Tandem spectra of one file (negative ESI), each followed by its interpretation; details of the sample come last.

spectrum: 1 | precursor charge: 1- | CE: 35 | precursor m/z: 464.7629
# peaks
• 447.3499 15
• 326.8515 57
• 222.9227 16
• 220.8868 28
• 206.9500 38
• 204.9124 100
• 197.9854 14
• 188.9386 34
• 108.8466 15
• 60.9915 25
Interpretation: Likely inorganic or metal-containing ion. (p = 0.80). Elutes at 17.9 min.

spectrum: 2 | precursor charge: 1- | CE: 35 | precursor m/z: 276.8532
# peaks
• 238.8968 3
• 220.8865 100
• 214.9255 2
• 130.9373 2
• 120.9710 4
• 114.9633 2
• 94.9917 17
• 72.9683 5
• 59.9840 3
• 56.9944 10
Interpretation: Likely inorganic or metal-containing ion. (p = 0.80). Elutes at 17.9 min.

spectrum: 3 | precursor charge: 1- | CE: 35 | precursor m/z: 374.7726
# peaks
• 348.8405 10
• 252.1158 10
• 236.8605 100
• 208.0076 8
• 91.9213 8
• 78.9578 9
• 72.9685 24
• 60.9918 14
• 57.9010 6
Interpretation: Likely inorganic or metal-containing ion. (p = 0.80). Elutes at 17.9 min.

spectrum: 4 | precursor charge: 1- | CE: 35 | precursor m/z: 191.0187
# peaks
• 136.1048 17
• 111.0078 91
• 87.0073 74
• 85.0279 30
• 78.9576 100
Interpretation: The ion is C6H7O7-. Elutes at 18.0 min.

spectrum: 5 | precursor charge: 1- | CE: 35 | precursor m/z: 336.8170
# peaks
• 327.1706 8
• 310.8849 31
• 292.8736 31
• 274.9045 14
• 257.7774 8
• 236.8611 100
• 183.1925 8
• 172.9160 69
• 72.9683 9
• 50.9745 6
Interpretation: Likely inorganic or metal-containing ion. (p = 0.80). Elutes at 18.1 min.

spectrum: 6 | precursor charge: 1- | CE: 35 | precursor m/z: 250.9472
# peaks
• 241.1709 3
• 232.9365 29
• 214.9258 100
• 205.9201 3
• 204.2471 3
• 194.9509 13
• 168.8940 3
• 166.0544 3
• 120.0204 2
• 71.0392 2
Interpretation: Likely inorganic or metal-containing ion. (p = 0.80). Elutes at 18.1 min.

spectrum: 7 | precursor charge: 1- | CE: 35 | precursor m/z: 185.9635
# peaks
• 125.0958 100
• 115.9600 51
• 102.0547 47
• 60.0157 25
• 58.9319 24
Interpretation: Likely inorganic or metal-containing ion. This scan alone may not settle the call. (p = 0.78). Elutes at 18.1 min.

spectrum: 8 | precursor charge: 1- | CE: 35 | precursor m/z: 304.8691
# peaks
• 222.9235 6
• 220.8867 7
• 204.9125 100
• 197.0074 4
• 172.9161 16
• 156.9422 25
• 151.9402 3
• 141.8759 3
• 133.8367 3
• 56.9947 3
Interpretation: Likely inorganic or metal-containing ion. (p = 0.80). Elutes at 18.1 min.

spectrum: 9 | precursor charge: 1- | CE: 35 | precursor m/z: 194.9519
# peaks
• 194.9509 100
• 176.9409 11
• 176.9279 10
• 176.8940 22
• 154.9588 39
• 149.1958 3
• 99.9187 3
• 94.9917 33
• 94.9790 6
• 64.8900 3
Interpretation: Likely inorganic or metal-containing ion. (p = 0.80) The spectrum may be mixed. Elutes at 18.2 min.

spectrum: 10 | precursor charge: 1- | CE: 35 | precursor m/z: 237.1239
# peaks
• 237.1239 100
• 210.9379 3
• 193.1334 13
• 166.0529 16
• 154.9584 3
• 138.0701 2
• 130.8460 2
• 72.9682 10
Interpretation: Ion formula probably C12H17N2O3-. This scan alone may not settle the call. Elutes at 18.2 min.

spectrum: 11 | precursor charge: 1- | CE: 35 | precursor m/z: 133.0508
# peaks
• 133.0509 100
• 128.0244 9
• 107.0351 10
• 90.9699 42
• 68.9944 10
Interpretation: Ion formula probably C5H9O4-. Elutes at 18.2 min.

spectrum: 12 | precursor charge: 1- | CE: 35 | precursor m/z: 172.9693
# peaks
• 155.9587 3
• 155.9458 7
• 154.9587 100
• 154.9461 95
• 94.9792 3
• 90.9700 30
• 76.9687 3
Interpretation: Likely inorganic or metal-containing ion. (p = 0.80) The spectrum may be mixed. Elutes at 18.2 min.

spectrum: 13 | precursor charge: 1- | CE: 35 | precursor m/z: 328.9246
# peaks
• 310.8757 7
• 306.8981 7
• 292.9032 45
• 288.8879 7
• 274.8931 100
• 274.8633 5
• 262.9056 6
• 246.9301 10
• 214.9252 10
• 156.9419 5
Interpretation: Likely inorganic or metal-containing ion. (p = 0.80). Elutes at 18.4 min.

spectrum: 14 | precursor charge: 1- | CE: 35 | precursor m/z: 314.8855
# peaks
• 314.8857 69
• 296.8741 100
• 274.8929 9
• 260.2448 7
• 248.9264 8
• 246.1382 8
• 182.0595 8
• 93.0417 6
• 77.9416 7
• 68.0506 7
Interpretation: Likely inorganic or metal-containing ion. This scan alone may not settle the call. (p = 0.78). Elutes at 18.4 min.

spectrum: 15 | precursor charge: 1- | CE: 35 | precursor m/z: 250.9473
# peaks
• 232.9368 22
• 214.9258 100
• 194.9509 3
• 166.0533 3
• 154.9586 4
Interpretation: Likely inorganic or metal-containing ion. (p = 0.80). Elutes at 18.5 min.

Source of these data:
Sample origin: Mus musculus
Instrument: Thermo Q Exactive Orbitrap
Preparation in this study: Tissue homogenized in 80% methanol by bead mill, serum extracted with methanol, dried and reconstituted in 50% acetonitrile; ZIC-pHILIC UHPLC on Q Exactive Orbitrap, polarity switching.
Health: normal pregnancy (euglycemic)
Genotype: wild type dam
Material: fetal brain
Treatment: 13C-glucose infusion of dam for 3 hours
Time: embryonic day 15
Study: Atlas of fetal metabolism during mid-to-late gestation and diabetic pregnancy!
